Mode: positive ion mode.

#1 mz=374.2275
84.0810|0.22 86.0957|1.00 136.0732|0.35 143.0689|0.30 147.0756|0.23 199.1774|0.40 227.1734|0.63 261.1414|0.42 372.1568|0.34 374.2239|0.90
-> Small ions: 147.0756 C5H11N2O3+, 86.0957 C5H12N+, 84.0810 C5H10N+. Often a marker: 86.0957 (leucine or isoleucine immonium), 84.0810 (lysine or pipecolate immonium); isomers are possible. No formula scored well. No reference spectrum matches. tR 136 s.

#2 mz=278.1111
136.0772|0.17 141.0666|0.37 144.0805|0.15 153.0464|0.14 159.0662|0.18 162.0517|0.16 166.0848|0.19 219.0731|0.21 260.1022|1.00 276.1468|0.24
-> Small ions: 159.0662 C8H7N4+. No formula scored well. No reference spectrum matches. tR 137 s.

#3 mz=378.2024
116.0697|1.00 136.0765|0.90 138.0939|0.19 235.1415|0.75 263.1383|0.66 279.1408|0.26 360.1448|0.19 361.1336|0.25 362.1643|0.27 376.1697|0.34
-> Likely formula C19H27N3O5 ([M+H]+, ion C19H28N3O5+). tR 140 s.

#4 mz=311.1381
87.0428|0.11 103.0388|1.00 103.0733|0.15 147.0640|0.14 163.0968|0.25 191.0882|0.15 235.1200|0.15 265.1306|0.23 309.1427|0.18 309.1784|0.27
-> Ion formula probably C18H19N2O3+. tR 143 s.

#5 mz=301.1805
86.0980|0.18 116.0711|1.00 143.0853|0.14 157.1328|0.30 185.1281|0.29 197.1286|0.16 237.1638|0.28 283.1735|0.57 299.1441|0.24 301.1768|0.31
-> Mass differences fit CH2O2 + H2O to 237.1638. Small ions: 143.0853 C11H11+. No formula scored well. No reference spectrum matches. tR 143 s.

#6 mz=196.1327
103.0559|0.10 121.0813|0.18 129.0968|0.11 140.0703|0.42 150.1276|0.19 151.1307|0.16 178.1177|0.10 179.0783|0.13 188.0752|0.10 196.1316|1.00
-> Mass differences fit CH2O2 to 150.1276, C4H8 to 140.0703. Ion formula C11H18NO2+; adduct and structure open. tR 164 s.

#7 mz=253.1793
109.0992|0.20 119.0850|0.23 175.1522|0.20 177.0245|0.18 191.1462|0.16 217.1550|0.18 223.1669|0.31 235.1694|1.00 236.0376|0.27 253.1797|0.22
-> Mass differences fit H2O to 235.1694. Ion formula C15H25O3+; adduct and structure open. tR 165 s.

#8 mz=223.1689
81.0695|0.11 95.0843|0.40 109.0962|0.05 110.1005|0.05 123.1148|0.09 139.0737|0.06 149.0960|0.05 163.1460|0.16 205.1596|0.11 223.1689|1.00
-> Ion formula C14H23O2+; adduct and structure open. tR 165 s.

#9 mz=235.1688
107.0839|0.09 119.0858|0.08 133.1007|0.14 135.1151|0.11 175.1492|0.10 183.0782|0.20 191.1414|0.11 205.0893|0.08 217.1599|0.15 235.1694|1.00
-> Ion formula C15H23O2+; adduct and structure open. tR 166 s.

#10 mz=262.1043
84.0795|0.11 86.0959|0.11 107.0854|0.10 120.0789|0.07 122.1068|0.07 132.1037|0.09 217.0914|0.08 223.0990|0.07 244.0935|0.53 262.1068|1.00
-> Mass differences fit H2O to 244.0935. Small ions: 107.0854 C8H11+, 86.0959 C5H12N+. Often a marker: 86.0959 (leucine or isoleucine immonium); isomers are possible. Candidate ion formulas, none certain: C12H17NNaO4+, score 0.19. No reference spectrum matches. tR 169 s.

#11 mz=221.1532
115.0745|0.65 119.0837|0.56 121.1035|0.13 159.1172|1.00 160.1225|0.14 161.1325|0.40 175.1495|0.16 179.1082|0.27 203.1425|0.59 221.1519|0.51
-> Mass differences fit H2O to 203.1425, C2H4O2 to 161.1325. Ion formula probably C14H21O2+. This spectrum alone may not be enough to confirm it. Confidence 0.84. tR 180 s.

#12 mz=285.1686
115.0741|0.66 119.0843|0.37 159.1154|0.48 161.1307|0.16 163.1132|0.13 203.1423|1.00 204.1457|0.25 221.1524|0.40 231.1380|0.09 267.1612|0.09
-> Mass differences fit CH2O2 + H2O to 221.1524. Ion formula probably C15H25O5+. A better scan would help confirm this. Confidence 0.63. tR 180 s.

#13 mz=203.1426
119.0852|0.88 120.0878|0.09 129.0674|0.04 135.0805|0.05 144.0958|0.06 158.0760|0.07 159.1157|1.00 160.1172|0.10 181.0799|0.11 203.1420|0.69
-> Ion formula probably C14H19O+. This spectrum alone may not be enough to confirm it. Confidence 0.83. tR 181 s.

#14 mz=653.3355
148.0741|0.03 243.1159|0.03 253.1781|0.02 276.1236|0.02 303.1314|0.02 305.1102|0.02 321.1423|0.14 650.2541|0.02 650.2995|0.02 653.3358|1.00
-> Ion formula probably C28H54NaO15+. Another ion of the same compound would help confirm this. tR 183 s.

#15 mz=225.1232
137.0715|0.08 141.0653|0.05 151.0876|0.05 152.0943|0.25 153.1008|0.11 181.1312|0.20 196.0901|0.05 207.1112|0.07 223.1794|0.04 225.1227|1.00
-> Likely formula C11H16N2O3 ([M+H]+, ion C11H17N2O3+). tR 184 s.

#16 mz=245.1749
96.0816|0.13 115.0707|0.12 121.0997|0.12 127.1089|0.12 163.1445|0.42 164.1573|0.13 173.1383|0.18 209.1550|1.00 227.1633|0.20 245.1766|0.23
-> Mass differences fit H2O to 227.1633. No formula scored well. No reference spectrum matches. tR 185 s.

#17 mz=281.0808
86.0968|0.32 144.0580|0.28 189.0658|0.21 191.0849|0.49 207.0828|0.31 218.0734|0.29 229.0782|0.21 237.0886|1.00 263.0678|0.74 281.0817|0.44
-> Small ions: 86.0968 C5H12N+. Often a marker: 86.0968 (leucine or isoleucine immonium); isomers are possible. No formula scored well. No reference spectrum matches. tR 193 s.

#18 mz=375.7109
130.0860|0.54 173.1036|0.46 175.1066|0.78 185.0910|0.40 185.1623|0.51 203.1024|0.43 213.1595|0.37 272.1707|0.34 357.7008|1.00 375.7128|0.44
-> Mass differences fit H2O to 357.7008. Small ions: 130.0860 C6H12NO2+. No formula scored well. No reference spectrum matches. tR 193 s.

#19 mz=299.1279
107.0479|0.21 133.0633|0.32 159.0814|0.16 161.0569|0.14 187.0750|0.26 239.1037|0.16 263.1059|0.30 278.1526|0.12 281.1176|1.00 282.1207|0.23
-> Mass differences fit H2O to 281.1176, 2 H2O to 263.1059. [M+H]+ of C18H18O4; best candidate, uncertain: Enterolactone, O=C1OCC(Cc2cccc(O)c2)C1Cc1cccc(O)c1. Confidence 0.58. tR 194 s.
Ranked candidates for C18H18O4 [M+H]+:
Enterolactone, O=C1OCC(Cc2cccc(O)c2)C1Cc1cccc(O)c1: 0.58
something else: 0.42

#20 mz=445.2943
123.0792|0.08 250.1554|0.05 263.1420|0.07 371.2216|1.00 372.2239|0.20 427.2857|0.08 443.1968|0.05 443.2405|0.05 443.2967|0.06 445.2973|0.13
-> Ion formula probably C27H41O5+. Confidence 0.77. tR 196 s.

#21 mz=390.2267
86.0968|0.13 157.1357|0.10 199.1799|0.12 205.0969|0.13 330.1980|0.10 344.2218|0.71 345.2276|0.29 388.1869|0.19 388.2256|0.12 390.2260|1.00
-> Mass differences fit CH2O2 to 344.2218. Ion formula C22H32NO5+; adduct and structure open. tR 197 s.

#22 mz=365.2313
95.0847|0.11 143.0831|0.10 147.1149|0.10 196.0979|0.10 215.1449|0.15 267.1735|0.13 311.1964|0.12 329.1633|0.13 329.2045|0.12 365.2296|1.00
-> Ion formula probably C21H33O5+. tR 198 s.

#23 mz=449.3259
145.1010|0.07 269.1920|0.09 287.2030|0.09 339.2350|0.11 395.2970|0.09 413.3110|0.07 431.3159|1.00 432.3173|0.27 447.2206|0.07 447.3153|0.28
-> Mass differences fit H2O to 431.3159. Likely formula C27H44O5 ([M+H]+, ion C27H45O5+). Confidence 0.80. tR 199 s.
Ranked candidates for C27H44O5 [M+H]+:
Convallagenin A, CC1CCC2(OC1)OC1CC3C4CCC5(O)CC(O)CC(O)C5(C)C4CCC3(C)C1C2C: 0.14
CC1CCC2(OC1)OC1CC3C4CCC5CC(O)CCC5(C)C4C(O)C(O)C3(C)C1C2C: 0.12
CC1CCC2(OC1)OC1CC3C4CC(O)C5(O)CC(O)CCC5(C)C4CCC3(C)C1C2C: 0.06
something else: 0.68

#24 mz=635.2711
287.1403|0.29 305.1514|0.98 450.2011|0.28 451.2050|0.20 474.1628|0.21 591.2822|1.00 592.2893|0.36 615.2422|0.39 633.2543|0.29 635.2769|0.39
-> Mass differences fit CO2 to 591.2822. Ion formula probably C33H39N4O9+. Confidence 0.59. tR 201 s.

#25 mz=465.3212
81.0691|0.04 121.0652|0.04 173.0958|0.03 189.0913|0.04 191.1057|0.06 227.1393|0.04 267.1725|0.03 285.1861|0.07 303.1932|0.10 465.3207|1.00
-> Ion formula C27H45O6+; adduct and structure open. tR 201 s.

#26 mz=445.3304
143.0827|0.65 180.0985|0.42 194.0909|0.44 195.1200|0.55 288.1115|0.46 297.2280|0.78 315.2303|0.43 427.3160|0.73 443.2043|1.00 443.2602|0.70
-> Ion formula probably C28H45O4+. Some main peaks are unassigned, so the spectrum may be mixed. tR 211 s.

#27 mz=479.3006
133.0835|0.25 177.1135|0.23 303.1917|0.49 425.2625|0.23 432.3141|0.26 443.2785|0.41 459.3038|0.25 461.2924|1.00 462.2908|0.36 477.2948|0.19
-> Mass differences fit 2 H2O to 443.2785. Ion formula probably C27H43O7+. tR 212 s.

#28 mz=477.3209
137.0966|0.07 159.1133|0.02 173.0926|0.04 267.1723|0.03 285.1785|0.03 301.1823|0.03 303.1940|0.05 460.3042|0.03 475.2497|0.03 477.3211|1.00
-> Ion formula probably C28H45O6+. tR 218 s.

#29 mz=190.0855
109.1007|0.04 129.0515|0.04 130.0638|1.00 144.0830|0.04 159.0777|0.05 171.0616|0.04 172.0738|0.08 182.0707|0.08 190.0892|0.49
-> Mass differences fit C2H4O2 to 130.0638. Ion formula probably C11H12NO2+. A better scan would help confirm this. tR 218 s.

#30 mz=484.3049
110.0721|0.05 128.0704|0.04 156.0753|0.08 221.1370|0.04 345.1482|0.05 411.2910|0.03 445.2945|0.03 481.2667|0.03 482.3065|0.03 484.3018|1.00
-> Small ions: 128.0704 C6H10NO2+. No formula scored well. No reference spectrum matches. tR 221 s.

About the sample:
Organism: Homo sapiens
Acquired on: maXis impact HD
This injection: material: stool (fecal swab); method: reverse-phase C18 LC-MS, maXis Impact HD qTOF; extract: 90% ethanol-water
Project: American Gut Phase 1 - Metabolomics
